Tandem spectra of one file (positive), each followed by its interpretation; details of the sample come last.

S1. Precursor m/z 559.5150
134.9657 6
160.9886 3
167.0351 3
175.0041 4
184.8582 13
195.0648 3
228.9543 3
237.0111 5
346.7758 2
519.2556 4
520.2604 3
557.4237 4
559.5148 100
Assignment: Likely inorganic or metal-containing ion. This scan alone may not settle the call. It comes off at 7.3 min.

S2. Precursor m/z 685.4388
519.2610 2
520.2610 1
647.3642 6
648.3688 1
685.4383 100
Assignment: Ion formula probably C42H63NaO4P+. This ion alone may not settle the call. It comes off at 7.7 min.

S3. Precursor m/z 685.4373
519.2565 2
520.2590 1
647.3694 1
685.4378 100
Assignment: Ion formula probably C42H63NaO4P+. This ion alone may not settle the call. It comes off at 7.8 min.

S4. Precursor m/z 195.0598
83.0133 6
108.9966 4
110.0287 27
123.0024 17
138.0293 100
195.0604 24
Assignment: Not annotated. It comes off at 7.8 min.

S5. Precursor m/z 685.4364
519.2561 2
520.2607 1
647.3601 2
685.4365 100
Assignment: Ion formula probably C42H63NaO4P+. This ion alone may not settle the call. It comes off at 7.8 min.

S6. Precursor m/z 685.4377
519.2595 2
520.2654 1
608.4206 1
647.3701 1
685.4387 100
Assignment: Ion formula probably C42H63NaO4P+. This ion alone may not settle the call. It comes off at 7.9 min.

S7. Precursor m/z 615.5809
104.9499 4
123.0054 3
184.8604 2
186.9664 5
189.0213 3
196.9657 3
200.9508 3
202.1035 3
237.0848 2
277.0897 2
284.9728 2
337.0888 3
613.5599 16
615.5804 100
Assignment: Likely inorganic or metal-containing ion. This scan alone may not settle the call. It comes off at 8.1 min.

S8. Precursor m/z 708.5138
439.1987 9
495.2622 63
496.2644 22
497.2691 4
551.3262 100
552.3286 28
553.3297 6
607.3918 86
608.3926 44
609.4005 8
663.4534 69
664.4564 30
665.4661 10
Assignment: Losses from the precursor: C2H7N to 663.4534. Formula candidates: C37H76NO7P2+ 0.13. It comes off at 8.3 min.

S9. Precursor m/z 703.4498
104.9486 8
439.1977 16
495.2633 90
496.2668 16
551.3263 96
552.3264 10
607.3920 100
608.3946 12
619.5284 5
663.4581 78 C42H64O4P+ (HNaO lost)
701.4163 78
Assignment: Ion formula probably C42H65NaO5P+. It comes off at 8.3 min.

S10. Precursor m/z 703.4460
439.1959 10
495.1959 4
495.2603 65 C28H41NaO4P+
496.2598 9
551.3250 82
552.3278 10
607.3905 100
608.3734 7
663.4534 60
664.4590 4
701.4103 46
Assignment: Ion formula probably C42H65NaO5P+. It comes off at 8.4 min.

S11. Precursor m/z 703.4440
439.1917 15
495.2602 73 C28H41NaO4P+
496.2591 9
551.3256 97
552.3179 12
607.3893 100
608.4037 7
663.4513 75
701.4124 48
Assignment: Ion formula probably C42H65NaO5P+. It comes off at 8.4 min.

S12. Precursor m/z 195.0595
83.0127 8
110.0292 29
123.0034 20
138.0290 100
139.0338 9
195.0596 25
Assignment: No confident match or formula. It comes off at 8.5 min.

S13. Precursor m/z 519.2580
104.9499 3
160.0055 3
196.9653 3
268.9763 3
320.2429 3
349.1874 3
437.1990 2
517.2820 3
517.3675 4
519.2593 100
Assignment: Ion formula probably C26H40NaO9+. This scan alone may not settle the call. It comes off at 8.6 min.

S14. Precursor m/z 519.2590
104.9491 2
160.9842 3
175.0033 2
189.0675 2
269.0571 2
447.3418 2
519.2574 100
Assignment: Ion formula probably C26H40NaO9+. This scan alone may not settle the call. It comes off at 8.8 min.

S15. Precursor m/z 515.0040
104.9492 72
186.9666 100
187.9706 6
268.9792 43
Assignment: Likely inorganic or metal-containing ion. It comes off at 9.4 min.

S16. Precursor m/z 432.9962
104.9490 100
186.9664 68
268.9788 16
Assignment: Likely inorganic or metal-containing ion. It comes off at 9.4 min.

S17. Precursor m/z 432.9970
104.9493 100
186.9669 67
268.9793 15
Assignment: Likely inorganic or metal-containing ion. It comes off at 9.4 min.

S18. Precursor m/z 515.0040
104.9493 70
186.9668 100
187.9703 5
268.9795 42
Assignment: Likely inorganic or metal-containing ion. It comes off at 9.4 min.

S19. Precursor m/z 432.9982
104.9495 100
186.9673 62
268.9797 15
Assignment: Likely inorganic or metal-containing ion. It comes off at 9.4 min.

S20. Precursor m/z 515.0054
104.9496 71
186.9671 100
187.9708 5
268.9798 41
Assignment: Likely inorganic or metal-containing ion. It comes off at 9.4 min.

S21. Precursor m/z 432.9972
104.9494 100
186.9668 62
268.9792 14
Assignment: Likely inorganic or metal-containing ion. It comes off at 9.5 min.

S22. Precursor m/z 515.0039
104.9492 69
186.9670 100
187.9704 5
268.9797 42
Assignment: Likely inorganic or metal-containing ion. It comes off at 9.5 min.

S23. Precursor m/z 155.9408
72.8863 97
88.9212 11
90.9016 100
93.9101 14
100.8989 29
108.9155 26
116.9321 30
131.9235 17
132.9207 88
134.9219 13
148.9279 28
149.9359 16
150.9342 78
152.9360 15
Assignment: Likely inorganic or metal-containing ion. It comes off at 9.6 min.

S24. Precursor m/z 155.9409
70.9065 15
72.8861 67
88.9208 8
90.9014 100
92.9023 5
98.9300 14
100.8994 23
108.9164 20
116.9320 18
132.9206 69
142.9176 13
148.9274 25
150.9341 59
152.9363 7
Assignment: Likely inorganic or metal-containing ion. It comes off at 9.6 min.

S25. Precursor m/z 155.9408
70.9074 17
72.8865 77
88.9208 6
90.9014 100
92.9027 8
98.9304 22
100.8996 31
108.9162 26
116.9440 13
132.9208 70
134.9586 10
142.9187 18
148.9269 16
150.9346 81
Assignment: Likely inorganic or metal-containing ion. It comes off at 9.6 min.

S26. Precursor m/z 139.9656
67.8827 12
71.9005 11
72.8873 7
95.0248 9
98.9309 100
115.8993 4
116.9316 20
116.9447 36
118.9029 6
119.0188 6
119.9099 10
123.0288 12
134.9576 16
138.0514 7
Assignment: Likely inorganic or metal-containing ion. It comes off at 9.6 min.

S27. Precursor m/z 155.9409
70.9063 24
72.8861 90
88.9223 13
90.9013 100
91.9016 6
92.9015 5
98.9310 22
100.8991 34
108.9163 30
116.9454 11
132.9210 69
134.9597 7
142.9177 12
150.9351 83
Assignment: Likely inorganic or metal-containing ion. It comes off at 9.7 min.

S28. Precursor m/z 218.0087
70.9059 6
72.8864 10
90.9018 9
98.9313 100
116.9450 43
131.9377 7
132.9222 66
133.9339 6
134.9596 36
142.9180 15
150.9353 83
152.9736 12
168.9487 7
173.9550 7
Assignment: Likely inorganic or metal-containing ion. It comes off at 9.7 min.

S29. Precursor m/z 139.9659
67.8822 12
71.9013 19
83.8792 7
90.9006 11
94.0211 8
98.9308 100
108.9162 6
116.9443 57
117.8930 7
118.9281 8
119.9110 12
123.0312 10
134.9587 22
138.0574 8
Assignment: Likely inorganic or metal-containing ion. It comes off at 9.7 min.

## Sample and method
MS platform: impact HD
Time: day 0
Material: ground coffee culture extract
Run type: medium control
Extract: 50% methanol in water
Dataset: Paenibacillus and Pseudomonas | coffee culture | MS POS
Tags: Coffee, Microbial culture
Repository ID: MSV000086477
